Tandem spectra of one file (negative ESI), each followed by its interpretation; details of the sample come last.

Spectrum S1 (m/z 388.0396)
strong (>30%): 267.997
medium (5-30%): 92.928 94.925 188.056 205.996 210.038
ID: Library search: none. No formula scored well. Energy setting: 25.

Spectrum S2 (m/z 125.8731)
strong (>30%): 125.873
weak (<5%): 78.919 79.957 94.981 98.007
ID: Reads as inorganic or metal-containing ion. Confidence 0.65. Energy setting: 25.

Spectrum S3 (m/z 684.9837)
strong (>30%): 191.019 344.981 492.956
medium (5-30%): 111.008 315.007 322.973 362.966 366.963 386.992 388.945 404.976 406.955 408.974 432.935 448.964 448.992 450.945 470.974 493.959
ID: Reads as inorganic or metal-containing ion. Confidence 0.80. Energy setting: 30.

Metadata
Organism listed for the study: Homo sapiens
Study: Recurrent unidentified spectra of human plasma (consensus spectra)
